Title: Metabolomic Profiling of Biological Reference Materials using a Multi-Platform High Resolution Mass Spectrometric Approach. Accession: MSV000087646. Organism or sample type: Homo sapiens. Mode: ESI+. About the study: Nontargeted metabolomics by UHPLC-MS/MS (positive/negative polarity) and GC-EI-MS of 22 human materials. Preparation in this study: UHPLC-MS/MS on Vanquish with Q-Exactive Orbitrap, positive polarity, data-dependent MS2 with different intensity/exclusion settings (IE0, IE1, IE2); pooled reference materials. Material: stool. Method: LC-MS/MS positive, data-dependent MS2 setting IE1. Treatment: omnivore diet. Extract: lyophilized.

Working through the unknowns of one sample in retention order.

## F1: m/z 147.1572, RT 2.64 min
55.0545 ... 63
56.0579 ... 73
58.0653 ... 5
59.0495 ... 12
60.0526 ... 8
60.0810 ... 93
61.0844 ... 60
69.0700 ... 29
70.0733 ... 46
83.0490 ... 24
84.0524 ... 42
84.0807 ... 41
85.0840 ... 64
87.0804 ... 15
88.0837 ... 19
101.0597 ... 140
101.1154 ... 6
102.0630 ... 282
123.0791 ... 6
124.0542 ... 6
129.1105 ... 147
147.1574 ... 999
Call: Ion formula C8H20NO+; adduct and structure open. What was isolated is the M+1 isotope of that ion.

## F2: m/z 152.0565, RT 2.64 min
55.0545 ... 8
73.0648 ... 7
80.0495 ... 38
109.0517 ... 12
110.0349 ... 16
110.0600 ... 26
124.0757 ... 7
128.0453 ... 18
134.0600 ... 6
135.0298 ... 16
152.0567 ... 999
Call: Ion formula C5H6N5O+; adduct and structure open.

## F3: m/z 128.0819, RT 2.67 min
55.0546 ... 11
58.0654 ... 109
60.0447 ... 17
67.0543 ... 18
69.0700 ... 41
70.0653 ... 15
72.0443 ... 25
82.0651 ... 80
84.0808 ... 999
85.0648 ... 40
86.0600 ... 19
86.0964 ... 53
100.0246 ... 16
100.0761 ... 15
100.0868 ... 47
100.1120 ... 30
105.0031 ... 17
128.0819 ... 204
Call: Ion formula C5H10N3O+; adduct and structure open.

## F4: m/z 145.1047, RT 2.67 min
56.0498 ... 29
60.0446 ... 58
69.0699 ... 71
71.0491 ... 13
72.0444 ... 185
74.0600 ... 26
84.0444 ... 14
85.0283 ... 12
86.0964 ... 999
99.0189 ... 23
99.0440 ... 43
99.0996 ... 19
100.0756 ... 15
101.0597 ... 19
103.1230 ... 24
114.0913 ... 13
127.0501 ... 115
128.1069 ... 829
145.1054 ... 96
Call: Small ions: 69.0699 C5H9+. No formula scored well. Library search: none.

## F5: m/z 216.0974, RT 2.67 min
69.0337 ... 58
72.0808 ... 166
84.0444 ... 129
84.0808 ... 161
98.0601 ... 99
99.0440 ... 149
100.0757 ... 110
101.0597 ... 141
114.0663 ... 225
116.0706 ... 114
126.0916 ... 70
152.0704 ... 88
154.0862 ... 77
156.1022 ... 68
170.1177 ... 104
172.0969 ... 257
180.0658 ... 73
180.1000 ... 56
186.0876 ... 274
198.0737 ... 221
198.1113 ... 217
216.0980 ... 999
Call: Best ion formula, uncertain: C8H14N3O4+. A better scan would help confirm this. Confidence 0.90.
Annotated peaks: 69.0337 C4H5O+ | 72.0808 C4H10N+ | 84.0444 C4H6NO+ | 84.0808 C5H10N+ | 98.0601 C5H8NO+ | 99.0440 C5H7O2+ | 100.0757 C5H10NO+ | 101.0597 C5H9O2+ | 114.0663 C4H8N3O+ | 116.0706 C5H10NO2+ | 126.0916 C7H12NO+ (CH2N2O3 lost) | 186.0876 C7H12N3O3+ (CH2O lost) | 216.0980 precursor

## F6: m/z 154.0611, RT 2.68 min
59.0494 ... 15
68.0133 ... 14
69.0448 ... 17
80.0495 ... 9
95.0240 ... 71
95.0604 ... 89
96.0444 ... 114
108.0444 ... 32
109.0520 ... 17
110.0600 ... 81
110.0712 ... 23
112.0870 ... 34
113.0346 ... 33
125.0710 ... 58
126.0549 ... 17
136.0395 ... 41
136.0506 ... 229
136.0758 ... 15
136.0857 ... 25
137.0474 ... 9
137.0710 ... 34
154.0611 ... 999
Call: Tentatively 4-amino-2-methylpyrimidine-5-carboxylic acid, Cc1ncc(C(=O)O)c(N)n1 (C6H7N3O2, [M+H]+). Confidence 0.64.
Possible structures for C6H7N3O2 [M+H]+ (probability): 4-amino-2-methylpyrimidine-5-carboxylic acid, Cc1ncc(C(=O)O)c(N)n1, p=64% | none of these, p=36%
Annotated peaks: 59.0494 C3H7O+ (C3HN3O lost) | 68.0133 C3H2NO+ (C3H6N2O lost) | 69.0448 C3H5N2+ (C3H3NO2 lost) | 80.0495 C5H6N+ (CH2N2O2 lost) | 95.0240 C4H3N2O+ (C2H5NO lost) | 95.0604 C5H7N2+ (CHNO2 lost) | 96.0444 C5H6NO+ (CH2N2O lost) | 110.0712 C5H8N3+ (CO2 lost) | 113.0346 C4H5N2O2+ (C2H3N lost) | 136.0506 C6H6N3O+ (H2O lost) | 154.0611 precursor

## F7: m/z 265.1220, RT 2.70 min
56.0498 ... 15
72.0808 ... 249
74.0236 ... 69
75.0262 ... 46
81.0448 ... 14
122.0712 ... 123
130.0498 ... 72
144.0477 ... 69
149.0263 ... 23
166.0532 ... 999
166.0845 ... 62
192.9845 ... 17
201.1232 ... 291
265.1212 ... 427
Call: Tentatively CC(C)C(N)C(=O)NC(CC[S+](C)[O-])C(=O)O or a related isomer (C10H20N2O4S, [M+H]+). Class: Carboxylic acids and derivatives. Confidence 0.52.
Possible structures for C10H20N2O4S [M+H]+ (probability): CC(C)C(N)C(=O)NC(CC[S+](C)[O-])C(=O)O, p=52% | none of these, p=48%
Annotated peaks: 72.0808 C4H10N+ | 74.0236 C2H4NO2+ | 75.0262 C3H7S+ | 130.0498 C5H8NO3+ | 144.0477 C6H10NOS+ | 166.0532 C5H12NO3S+ (C5H9NO lost) | 201.1232 C9H17N2O3+ (CH4OS lost) | 265.1212 precursor

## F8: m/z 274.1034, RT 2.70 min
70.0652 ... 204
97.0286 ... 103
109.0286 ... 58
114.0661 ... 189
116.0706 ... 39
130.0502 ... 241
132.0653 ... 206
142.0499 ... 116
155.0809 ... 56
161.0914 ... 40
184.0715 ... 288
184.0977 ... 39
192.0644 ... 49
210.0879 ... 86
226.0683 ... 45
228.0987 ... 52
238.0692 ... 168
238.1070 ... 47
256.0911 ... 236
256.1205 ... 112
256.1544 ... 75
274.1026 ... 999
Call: Mass differences fit CH2O2 to 228.0987, CH2O2 + H2O to 210.0879. Small ions: 142.0499 C6H8NO3+, 132.0653 C5H10NO3+, 130.0502 C5H8NO3+, 116.0706 C5H10NO2+, 114.0661 C4H8N3O+, 109.0286 C6H5O2+, 97.0286 C5H5O2+, 70.0652 C4H8N+. Commonly read as 70.0652 (proline immonium), though other structures fit. No formula scored well. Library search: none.

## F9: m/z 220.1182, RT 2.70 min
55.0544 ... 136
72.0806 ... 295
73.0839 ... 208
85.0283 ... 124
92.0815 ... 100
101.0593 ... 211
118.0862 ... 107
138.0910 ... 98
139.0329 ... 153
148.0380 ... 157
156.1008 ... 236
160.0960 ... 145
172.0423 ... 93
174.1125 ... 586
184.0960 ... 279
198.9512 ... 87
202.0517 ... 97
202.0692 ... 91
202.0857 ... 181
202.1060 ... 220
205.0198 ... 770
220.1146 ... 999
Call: Likely formula C9H17NO5 ([M+H]+, ion C9H18NO5+).

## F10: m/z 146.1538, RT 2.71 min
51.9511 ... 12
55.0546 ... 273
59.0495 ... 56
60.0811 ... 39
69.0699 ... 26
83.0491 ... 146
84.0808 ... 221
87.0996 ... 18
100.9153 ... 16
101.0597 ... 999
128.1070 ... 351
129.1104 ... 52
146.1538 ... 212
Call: Ion formula C8H20NO+; adduct and structure open.

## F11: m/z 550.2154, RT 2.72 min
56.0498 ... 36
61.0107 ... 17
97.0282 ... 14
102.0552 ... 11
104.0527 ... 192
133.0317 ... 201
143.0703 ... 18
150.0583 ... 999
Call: Formula candidates: C20H40NO14S+ (100% of fragment height). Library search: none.

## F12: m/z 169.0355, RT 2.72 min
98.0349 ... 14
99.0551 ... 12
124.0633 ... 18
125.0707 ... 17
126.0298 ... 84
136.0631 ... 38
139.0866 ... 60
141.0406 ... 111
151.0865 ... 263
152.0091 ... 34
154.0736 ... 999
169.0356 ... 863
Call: Ion formula C5H5N4O3+; adduct and structure open.

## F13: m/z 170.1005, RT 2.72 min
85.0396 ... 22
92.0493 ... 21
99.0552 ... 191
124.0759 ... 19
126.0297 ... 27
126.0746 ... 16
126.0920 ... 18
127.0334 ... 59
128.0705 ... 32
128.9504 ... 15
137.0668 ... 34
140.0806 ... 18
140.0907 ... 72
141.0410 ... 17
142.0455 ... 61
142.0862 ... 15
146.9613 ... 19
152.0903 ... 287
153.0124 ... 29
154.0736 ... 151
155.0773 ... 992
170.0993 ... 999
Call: Ion formula C8H13N2O2+; adduct and structure open. What was isolated is the M+1 isotope of that ion.

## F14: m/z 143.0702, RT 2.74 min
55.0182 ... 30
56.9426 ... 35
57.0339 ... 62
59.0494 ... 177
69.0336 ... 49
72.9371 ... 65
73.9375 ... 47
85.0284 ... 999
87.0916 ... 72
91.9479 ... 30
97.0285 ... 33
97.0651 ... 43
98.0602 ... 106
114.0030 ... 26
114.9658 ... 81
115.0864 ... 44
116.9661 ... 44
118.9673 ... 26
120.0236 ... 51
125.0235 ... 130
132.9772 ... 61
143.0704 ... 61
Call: Ion formula C7H11O3+; adduct and structure open. A better scan would help confirm this. Confidence 0.92.
Annotated peaks: 57.0339 C3H5O+ (C4H6O2 lost) | 59.0494 C3H7O+ (C4H4O2 lost) | 69.0336 C4H5O+ (C3H6O2 lost) | 85.0284 C4H5O2+ (C3H6O lost) | 97.0651 C6H9O+ (CH2O2 lost) | 143.0704 precursor

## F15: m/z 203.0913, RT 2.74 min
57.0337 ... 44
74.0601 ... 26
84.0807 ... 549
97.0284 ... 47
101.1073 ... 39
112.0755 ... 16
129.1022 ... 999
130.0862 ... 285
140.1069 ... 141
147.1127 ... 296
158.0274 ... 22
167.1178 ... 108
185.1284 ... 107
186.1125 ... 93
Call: Small ions: 140.1069 C8H14NO+, 130.0862 C6H12NO2+, 129.1022 C6H13N2O+, 84.0807 C5H10N+. Commonly read as 84.0807 (lysine or pipecolate immonium), though other structures fit. No formula scored well. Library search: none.

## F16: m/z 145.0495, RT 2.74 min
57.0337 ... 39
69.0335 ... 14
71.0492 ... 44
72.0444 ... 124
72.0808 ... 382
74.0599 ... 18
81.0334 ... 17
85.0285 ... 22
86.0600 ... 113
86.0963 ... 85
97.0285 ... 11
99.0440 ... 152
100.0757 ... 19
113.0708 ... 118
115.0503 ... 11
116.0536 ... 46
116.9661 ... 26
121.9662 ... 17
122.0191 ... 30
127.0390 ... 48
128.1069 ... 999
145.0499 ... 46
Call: Ion formula C6H9O4+; adduct and structure open. Possibly formed in the source. Some main peaks are unassigned, so the spectrum may be mixed.

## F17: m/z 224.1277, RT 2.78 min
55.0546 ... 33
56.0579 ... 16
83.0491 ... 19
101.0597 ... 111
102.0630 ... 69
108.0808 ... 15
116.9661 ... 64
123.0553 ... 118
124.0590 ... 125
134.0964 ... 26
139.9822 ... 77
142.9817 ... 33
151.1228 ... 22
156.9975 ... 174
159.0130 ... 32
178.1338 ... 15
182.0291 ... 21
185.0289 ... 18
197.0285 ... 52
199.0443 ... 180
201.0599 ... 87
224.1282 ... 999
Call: Small ions: 151.1228 C9H15N2+, 134.0964 C9H12N+, 108.0808 C7H10N+, 101.0597 C5H9O2+, 83.0491 C5H7O+, 55.0546 C4H7+. No formula scored well. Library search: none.

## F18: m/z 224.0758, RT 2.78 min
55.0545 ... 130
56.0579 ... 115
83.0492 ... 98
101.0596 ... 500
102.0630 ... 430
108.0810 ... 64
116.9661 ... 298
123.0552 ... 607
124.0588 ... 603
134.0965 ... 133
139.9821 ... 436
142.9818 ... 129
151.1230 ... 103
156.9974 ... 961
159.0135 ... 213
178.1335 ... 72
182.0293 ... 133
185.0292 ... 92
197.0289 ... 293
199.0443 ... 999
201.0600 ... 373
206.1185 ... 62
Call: Mass differences fit C3H6 to 182.0293. Small ions: 134.0965 C9H12N+, 123.0552 C6H7N2O+, 108.0810 C7H10N+, 83.0492 C5H7O+, 55.0545 C4H7+. No formula scored well. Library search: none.

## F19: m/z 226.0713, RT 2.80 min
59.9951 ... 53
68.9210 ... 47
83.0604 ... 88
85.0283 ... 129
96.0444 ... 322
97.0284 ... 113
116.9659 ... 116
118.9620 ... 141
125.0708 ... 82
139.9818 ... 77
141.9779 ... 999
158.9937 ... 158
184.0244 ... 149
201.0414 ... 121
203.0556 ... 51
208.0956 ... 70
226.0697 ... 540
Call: Ion formula C10H12NO5+; adduct and structure open. A better scan would help confirm this. Confidence 0.90.
Possible structures for C10H12NO5 [M]+ (probability): O=C(O)CCC(C(=O)O)[n+]1cccc(O)c1 (in silico), p=15% | none of these, p=85%
Annotated peaks: 85.0283 C4H5O2+ | 96.0444 C5H6NO+ | 97.0284 C5H5O2+ | 141.9779 C4NO5+ (C6H12 lost) | 184.0244 C7H6NO5+ (C3H6 lost) | 226.0697 precursor

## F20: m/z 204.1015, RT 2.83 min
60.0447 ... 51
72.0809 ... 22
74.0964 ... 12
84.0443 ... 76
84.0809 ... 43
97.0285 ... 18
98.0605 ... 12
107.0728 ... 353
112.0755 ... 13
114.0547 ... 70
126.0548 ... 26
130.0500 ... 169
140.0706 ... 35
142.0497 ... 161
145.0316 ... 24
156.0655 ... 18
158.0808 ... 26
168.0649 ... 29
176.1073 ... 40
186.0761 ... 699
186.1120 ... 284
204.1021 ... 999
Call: Small ions: 84.0809 C5H10N+, 84.0443 C4H6NO+, 60.0447 C2H6NO+. No formula scored well. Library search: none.

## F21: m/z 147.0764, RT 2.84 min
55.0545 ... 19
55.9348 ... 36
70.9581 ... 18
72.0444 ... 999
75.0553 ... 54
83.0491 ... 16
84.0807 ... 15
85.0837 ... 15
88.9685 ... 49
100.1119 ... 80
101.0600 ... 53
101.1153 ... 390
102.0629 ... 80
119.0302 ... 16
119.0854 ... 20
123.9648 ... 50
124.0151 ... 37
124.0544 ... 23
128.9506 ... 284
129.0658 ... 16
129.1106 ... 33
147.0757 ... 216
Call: Likely formula C5H10N2O3 ([M+H]+, ion C5H11N2O3+). Confidence 0.74.
Annotated peaks: 72.0444 C3H6NO+ (C2H5NO2 lost) | 75.0553 C2H7N2O+ (C3H4O2 lost) | 147.0757 precursor

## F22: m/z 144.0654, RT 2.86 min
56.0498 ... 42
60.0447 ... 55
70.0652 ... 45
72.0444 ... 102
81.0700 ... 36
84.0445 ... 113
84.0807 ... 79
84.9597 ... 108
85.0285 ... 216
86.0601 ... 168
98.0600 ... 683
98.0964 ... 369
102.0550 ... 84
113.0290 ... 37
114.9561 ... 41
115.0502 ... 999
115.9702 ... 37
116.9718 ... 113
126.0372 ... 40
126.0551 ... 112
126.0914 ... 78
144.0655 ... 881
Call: Ion formula C6H10NO3+; adduct and structure open.
